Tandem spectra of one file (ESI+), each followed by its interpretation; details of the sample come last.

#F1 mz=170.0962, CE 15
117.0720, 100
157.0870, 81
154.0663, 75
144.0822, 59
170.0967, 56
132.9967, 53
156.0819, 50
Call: The ion is C12H12N+. A better scan would help confirm this. Retention 11.2 min.

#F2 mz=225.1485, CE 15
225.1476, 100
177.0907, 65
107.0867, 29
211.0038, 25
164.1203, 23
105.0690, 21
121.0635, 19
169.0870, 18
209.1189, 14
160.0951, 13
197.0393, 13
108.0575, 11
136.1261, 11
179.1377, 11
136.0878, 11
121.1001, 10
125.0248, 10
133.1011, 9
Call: Tentative composition C13H21O3+. Retention 11.0 min.
Peak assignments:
- 105.0690 = C8H9+
- 107.0867 = C8H11+
- 121.0635 = C8H9O+
- 121.1001 = C9H13+
- 125.0248 = C6H5O3+
- 133.1011 = C10H13+
- 169.0870 = C9H13O3+
- 177.0907 = C11H13O2+
- 209.1189 = C12H17O3+
- 225.1476 = precursor
Chance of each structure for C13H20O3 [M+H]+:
- Methyl jasmonate, CCC=CCC1C(=O)CCC1CC(=O)OC: 18%
- Epoxyeremopetasinorol, CC(=O)C12CC3CCC(O)C(C)C3(C)C1O2: 3%
- other: 79%

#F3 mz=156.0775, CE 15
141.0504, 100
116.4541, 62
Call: The ion is C6H10N3O2+. Possibly formed in the source. Some main peaks are unassigned, so the spectrum may be mixed. The spectrum may be mixed. Retention 10.9 min.

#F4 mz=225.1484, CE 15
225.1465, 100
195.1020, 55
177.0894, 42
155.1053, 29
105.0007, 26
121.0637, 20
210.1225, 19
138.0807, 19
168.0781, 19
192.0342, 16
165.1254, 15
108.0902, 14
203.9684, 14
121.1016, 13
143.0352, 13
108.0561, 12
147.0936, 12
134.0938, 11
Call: By mass alone: 121.1016 C9H13+. Retention 10.4 min.

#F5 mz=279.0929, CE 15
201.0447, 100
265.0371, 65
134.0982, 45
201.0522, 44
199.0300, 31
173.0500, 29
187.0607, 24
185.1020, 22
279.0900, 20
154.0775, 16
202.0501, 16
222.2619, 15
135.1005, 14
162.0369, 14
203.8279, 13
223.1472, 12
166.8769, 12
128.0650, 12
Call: The ion is C18H16OP+. Some main peaks are unassigned, so the spectrum may be mixed. The spectrum may be mixed. Retention 10.0 min.

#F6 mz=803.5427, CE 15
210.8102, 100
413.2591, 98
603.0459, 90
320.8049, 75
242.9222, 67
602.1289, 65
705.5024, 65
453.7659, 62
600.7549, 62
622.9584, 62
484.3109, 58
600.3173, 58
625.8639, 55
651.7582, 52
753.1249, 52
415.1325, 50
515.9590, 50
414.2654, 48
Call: Tentative composition C48H76NaO8+. This ion alone may not settle the call. Some main peaks are unassigned, so the spectrum may be mixed. Retention 10.6 min.

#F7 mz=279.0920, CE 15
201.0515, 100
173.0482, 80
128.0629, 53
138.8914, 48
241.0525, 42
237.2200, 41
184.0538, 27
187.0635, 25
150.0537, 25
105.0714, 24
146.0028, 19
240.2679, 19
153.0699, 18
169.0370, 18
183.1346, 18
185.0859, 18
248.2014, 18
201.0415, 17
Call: The ion is C18H16OP+. A better scan would help confirm this. Some main peaks are unassigned, so the spectrum may be mixed. The spectrum may be mixed. Retention 10.6 min.

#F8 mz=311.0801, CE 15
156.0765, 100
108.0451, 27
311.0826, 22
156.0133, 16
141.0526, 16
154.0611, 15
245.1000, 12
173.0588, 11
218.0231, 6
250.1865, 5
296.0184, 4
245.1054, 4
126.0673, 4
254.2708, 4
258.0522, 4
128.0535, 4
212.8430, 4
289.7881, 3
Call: Likely Sulfadimethoxine, COc1cc(NS(=O)(=O)c2ccc(N)cc2)nc(OC)n1 (C12H14N4O4S, [M+H]+). A better scan would help confirm this. Retention 11.0 min.
Peak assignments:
- 108.0451 = C6H6NO+
- 154.0611 = C6H8N3O2+ (*Nc1cc(OC)nc(OC)n1)
- 156.0765 = C6H10N3O2+ (*Nc1cc(OC)nc(OC)n1)
- 218.0231 = C6H8N3O4S+ (*S(=O)(=O)Nc1cc(OC)nc(OC)n1)
- 245.1054 = C12H13N4O2+
- 311.0826 = precursor
Chance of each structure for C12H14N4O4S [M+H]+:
- Sulfadimethoxine, COc1cc(NS(=O)(=O)c2ccc(N)cc2)nc(OC)n1: 72%
- sulphamoprine, COc1cc(OC)nc(NS(=O)(=O)c2ccc(N)cc2)n1: 12%
- Sulfadoxine, COc1ncnc(NS(=O)(=O)c2ccc(N)cc2)c1OC: 4%
- other: 12%

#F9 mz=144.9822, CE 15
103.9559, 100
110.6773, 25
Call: Tentative composition C5H2N2NaS+. A better scan would help confirm this. Some main peaks are unassigned, so the spectrum may be mixed. The spectrum may be mixed. Retention 10.7 min.

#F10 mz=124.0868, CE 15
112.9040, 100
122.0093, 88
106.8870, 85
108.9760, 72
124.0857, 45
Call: The ion is C6H10N3+. A better scan would help confirm this. Some main peaks are unassigned, so the spectrum may be mixed. Retention 11.2 min.

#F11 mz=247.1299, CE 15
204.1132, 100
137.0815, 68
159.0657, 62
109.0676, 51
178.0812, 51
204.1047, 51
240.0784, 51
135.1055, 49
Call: Tentative composition C13H20NaO3+. This ion alone may not settle the call. Some main peaks are unassigned, so the spectrum may be mixed. The spectrum may be mixed. Retention 10.8 min.

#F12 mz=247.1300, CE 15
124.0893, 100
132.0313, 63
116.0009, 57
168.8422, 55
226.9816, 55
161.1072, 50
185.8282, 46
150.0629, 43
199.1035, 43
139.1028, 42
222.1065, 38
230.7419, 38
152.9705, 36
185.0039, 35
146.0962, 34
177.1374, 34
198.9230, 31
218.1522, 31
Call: Tentative composition C13H20NaO3+. This ion alone may not settle the call. Some main peaks are unassigned, so the spectrum may be mixed. The spectrum may be mixed. Retention 10.0 min.

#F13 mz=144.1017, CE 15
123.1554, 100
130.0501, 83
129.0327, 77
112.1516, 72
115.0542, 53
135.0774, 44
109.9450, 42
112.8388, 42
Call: Tentative composition C7H14NO2+. Some main peaks are unassigned, so the spectrum may be mixed. The spectrum may be mixed. Retention 10.9 min.

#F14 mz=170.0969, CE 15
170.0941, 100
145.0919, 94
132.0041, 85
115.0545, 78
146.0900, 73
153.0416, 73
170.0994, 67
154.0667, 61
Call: The ion is C12H12N+. A better scan would help confirm this. Retention 10.0 min.

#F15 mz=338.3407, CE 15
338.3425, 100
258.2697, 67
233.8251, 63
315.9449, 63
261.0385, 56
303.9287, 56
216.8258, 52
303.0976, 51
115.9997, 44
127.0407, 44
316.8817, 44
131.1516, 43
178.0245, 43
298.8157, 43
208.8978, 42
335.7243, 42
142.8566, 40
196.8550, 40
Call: Tentative composition C22H44NO+. A better scan would help confirm this. Some main peaks are unassigned, so the spectrum may be mixed. Retention 10.9 min.

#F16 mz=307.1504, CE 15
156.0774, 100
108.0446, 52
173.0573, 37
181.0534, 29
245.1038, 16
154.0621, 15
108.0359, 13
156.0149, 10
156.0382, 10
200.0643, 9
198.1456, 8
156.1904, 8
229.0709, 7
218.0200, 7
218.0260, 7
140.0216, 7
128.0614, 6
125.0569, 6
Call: Unknown. The spectrum may be mixed. Retention 10.7 min.

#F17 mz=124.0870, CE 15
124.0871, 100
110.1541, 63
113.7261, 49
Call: The ion is C6H10N3+. A better scan would help confirm this. Some main peaks are unassigned, so the spectrum may be mixed. Retention 10.3 min.

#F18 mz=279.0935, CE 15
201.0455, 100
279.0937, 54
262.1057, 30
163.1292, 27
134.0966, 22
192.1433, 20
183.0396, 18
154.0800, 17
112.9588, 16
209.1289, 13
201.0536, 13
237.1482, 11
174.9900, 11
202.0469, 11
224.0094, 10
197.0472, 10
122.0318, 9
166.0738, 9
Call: [M+H]+ of C18H15OP; best candidate, uncertain: Triphenylphosphine oxide, O=P(c1ccccc1)(c1ccccc1)c1ccccc1. Some main peaks are unassigned, so the spectrum may be mixed. The spectrum may be mixed. Retention 11.4 min.

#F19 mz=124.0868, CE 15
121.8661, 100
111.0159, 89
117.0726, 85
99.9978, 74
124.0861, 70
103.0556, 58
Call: Tentative composition C6H10N3+. A better scan would help confirm this. Some main peaks are unassigned, so the spectrum may be mixed. Retention 10.5 min.

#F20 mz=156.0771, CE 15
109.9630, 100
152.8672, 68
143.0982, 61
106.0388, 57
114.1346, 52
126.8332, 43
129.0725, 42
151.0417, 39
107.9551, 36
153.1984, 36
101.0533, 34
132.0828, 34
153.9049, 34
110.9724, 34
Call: Tentative composition C6H10N3O2+. Possibly formed in the source. Some main peaks are unassigned, so the spectrum may be mixed. The spectrum may be mixed. Retention 10.2 min.

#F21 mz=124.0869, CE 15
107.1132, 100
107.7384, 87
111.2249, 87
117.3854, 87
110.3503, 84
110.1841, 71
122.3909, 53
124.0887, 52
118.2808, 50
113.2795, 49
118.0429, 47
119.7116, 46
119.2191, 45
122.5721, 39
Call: The ion is C6H10N3+. A better scan would help confirm this. Some main peaks are unassigned, so the spectrum may be mixed. Retention 10.0 min.

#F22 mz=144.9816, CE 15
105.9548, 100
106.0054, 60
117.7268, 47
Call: Tentative composition C5H2N2NaS+. A better scan would help confirm this. Some main peaks are unassigned, so the spectrum may be mixed. The spectrum may be mixed. Retention 11.1 min.

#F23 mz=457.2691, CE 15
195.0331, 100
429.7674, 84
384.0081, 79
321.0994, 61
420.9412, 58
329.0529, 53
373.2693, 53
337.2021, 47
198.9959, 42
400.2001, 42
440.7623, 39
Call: Tentative composition C26H42KO4+. This ion alone may not settle the call. Some main peaks are unassigned, so the spectrum may be mixed. The spectrum may be mixed. Retention 11.1 min.

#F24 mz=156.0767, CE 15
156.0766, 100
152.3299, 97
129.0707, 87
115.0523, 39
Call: Tentative composition C6H10N3O2+. A better scan would help confirm this. Some main peaks are unassigned, so the spectrum may be mixed. Retention 10.6 min.

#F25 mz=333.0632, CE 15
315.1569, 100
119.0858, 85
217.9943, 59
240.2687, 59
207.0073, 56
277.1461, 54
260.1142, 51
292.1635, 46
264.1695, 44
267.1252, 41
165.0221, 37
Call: The ion is C12H14N4NaO4S+. This ion alone may not settle the call. Some main peaks are unassigned, so the spectrum may be mixed. Retention 10.5 min.

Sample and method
Instrument: Waters SYNAPT G2-S
